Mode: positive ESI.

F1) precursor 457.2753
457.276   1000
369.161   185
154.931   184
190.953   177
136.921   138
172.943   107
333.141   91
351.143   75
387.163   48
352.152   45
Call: Composition C22H42NaO8+; not identified further. Another ion of the same compound would help confirm this. Elutes at 382 s.

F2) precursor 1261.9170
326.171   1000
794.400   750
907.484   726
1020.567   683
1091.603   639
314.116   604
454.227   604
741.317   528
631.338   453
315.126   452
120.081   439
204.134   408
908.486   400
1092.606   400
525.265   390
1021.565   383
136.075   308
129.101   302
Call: By mass alone: 120.081 C8H10N+. No confident formula. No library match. Elutes at 312 s.

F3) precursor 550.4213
378.409   1000 (C26H52N+)
396.422   252
379.414   250
550.423   244 (C29H61NO6P+ (precursor))
476.385   120 (C26H55NO4P+)
397.423   70
155.010   52 (C3H8O5P+)
311.298   46
Call: Ion C29H61NO6P+, likely [M+H]+ of C29H60NO6P; structure open. Likely class: Glycerophospholipids. Elutes at 490 s.

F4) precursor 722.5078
359.257   1000 (C23H35O3+)
364.261   289 (C18H39NO4P+)
360.262   284
279.269   211 (C19H35O+)
266.282   161
581.491   153 (C39H65O3+)
361.270   113
365.255   112 (C21H35NO4+•)
131.086   109 (C10H11+)
121.100   101
107.086   97
328.261   93
201.165   90
159.115   86
147.116   80 (C11H15+)
582.495   76
267.210   70 (C20H27+)
722.506   70 (C41H73NO7P+ (precursor))
Call: A weak lead: PE O-36:6, C41H72NO7P, [M+H]+. Elutes at 536 s.

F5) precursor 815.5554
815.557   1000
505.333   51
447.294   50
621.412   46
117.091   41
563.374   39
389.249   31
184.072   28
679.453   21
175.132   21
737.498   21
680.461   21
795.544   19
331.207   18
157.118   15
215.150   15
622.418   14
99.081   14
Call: By mass alone: 117.091 C6H13O2+, 99.081 C6H11O+. No confident formula. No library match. Elutes at 535 s.

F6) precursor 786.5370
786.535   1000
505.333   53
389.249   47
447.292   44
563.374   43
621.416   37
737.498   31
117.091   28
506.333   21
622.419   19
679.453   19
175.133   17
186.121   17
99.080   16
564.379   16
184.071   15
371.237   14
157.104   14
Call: By mass alone: 117.091 C6H13O2+. No confident formula. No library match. Elutes at 527 s.

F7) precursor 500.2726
361.272   1000 (C21H38NaO3+)
330.279   308 (C22H36NO+)
105.069   196 (C8H9+)
457.228   185
362.272   160
184.071   104
203.177   101
119.085   99 (C9H11+)
98.983   95
109.102   88
107.085   87 (C8H11+)
133.100   85 (C10H13+)
269.225   83 (C20H29+)
91.054   78 (C7H7+)
147.115   78
131.087   68
216.064   64
287.239   63
Call: Ion C23H44NNaO7P+, likely [M+Na]+ of C23H44NO7P; structure open. Likely class: Glycerophospholipids. This scan alone may not settle the call. Elutes at 363 s.

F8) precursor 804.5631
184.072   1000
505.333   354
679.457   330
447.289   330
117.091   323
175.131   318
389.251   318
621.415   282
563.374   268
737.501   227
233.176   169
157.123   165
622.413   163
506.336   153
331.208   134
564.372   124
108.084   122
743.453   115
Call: By mass alone: 117.091 C6H13O2+. No confident formula. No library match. Elutes at 536 s.

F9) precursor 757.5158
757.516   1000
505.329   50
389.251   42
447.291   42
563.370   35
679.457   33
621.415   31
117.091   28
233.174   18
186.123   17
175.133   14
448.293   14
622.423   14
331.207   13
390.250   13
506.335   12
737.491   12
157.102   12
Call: By mass alone: 117.091 C6H13O2+. No confident formula. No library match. Elutes at 519 s.

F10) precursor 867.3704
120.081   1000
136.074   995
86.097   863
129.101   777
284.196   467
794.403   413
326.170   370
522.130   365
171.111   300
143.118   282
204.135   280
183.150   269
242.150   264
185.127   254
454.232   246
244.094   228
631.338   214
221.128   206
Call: By mass alone: 143.118 C7H15N2O+, 120.081 C8H10N+, 86.097 C5H12N+. No confident formula. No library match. Elutes at 307 s.

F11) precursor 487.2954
375.169   1000 (C21H28O4P+)
319.108   722 (C17H20O4P+)
263.043   330
376.175   323
431.232   169 (C25H36O4P+)
320.114   104
168.954   102
204.977   74
313.206   74
186.966   68
264.046   61
224.981   57
341.232   50
Call: [M+H]+ of C29H43O4P; best candidate, uncertain: CC(C)(C)c1cc2c(c(C(C)(C)C)c1)OP(=O)(O)Oc1c(cc(C(C)(C)C)cc1C(C)(C)C)C2. This scan alone may not settle the call. Elutes at 438 s.
Candidates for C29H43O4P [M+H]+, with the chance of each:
  CC(C)(C)c1cc2c(c(C(C)(C)C)c1)OP(=O)(O)Oc1c(cc(C(C)(C)C)cc1C(C)(C)C)C2 (0.53)
  something else (0.47)

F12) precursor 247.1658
124.087   1000 (C6H10N3+)
148.087   231 (C8H10N3+)
107.061   130 (C6H7N2+)
165.115   54
Call: Best ion formula, uncertain: C12H19N6+. Elutes at 612 s.

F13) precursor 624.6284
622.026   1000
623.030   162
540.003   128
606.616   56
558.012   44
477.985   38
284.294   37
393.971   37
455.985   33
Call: Best ion formula, uncertain: C40H82NO3+. Some main peaks are unassigned, so the spectrum may be mixed. Elutes at 647 s.

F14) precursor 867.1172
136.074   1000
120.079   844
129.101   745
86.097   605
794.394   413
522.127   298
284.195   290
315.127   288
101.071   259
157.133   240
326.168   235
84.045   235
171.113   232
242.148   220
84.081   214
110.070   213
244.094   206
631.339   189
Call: By mass alone: 171.113 C8H15N2O2+, 110.070 C5H8N3+, 101.071 C4H9N2O+, 86.097 C5H12N+, 84.081 C5H10N+. No confident formula. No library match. Elutes at 307 s.

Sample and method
Sample origin: Homo sapiens
Mass spectrometer: impact
Study design: Metabolomics of intestinal biopsies from people with inflammatory bowel disease (IBD), sampled at several time points. Runs include blanks, solvent tests, standard mixes and a pooled QC alongside the biopsy samples.
Material: intestinal biopsy
Clinical group: inflammatory bowel disease
Tags: IBD, Biopsy, GNPS, metabolomics
